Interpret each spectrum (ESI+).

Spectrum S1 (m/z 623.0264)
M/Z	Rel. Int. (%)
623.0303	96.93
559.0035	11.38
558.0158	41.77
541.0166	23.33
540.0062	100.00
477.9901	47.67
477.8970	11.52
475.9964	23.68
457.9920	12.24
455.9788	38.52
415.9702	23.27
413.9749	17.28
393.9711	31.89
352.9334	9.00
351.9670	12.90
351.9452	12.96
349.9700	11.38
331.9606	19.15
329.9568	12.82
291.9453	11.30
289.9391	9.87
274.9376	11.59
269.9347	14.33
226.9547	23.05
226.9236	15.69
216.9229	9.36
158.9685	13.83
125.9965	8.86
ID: Reads as inorganic or metal-containing ion. This scan alone may not settle the call. Estimated probability 0.78. Elutes at 518 s.

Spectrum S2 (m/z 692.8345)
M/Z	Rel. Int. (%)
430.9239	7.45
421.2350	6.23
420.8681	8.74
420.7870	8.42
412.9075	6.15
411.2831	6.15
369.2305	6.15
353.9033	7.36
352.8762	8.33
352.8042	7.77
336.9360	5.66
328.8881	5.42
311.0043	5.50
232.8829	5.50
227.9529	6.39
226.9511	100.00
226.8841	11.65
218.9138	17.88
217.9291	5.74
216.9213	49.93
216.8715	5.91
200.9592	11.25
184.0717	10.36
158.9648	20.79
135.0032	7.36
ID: Reads as inorganic or metal-containing ion. This scan alone may not settle the call. Estimated probability 0.78. Elutes at 546 s.

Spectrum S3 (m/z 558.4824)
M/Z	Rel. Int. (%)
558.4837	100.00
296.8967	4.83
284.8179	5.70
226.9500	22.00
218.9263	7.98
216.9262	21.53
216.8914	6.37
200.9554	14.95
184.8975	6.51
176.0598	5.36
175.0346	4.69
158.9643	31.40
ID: Best ion formula, uncertain: C36H64NO3+. This scan alone may not settle the call. Elutes at 540 s.

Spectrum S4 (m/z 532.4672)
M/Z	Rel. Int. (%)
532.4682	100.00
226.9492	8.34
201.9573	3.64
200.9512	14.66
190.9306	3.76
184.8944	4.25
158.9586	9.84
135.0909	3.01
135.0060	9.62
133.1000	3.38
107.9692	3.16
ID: Best ion formula, uncertain: C34H62NO3+. This scan alone may not settle the call. Elutes at 537 s.

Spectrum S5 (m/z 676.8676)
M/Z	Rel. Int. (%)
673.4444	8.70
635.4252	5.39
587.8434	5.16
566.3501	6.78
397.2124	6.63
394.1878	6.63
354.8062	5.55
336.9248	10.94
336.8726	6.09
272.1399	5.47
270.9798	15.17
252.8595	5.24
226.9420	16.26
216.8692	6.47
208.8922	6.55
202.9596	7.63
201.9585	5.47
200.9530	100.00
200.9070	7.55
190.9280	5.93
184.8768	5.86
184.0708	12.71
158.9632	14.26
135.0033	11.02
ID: Reads as inorganic or metal-containing ion. This scan alone may not settle the call. Estimated probability 0.78. Elutes at 534 s.

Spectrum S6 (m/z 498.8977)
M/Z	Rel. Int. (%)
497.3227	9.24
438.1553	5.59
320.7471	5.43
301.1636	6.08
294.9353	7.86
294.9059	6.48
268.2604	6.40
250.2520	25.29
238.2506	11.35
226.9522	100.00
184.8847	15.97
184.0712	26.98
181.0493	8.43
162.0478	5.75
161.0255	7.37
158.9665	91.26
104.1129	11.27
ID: Reads as inorganic or metal-containing ion. This scan alone may not settle the call. Estimated probability 0.78. Elutes at 522 s.

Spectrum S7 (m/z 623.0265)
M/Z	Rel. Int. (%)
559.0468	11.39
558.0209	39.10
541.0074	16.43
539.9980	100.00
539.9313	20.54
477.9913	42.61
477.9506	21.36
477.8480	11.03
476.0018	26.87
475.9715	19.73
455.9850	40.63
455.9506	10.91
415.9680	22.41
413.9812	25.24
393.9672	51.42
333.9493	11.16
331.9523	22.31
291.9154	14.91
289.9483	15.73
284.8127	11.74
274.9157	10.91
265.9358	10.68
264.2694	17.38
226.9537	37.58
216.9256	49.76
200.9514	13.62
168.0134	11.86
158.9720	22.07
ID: Reads as inorganic or metal-containing ion. This scan alone may not settle the call. Estimated probability 0.78. Elutes at 544 s.

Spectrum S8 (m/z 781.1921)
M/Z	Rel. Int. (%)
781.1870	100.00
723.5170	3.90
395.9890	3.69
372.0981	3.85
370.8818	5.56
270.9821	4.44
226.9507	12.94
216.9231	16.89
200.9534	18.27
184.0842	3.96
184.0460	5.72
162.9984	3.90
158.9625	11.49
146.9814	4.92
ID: Reads as siloxane background ion. This scan alone may not settle the call. Estimated probability 0.93. Elutes at 538 s.

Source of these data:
Source given for the study: animalia
Instrument: maXis
Preparation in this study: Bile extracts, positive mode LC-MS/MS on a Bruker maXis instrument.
Material: bile
Method: positive mode LC-MS/MS, maXis
Title: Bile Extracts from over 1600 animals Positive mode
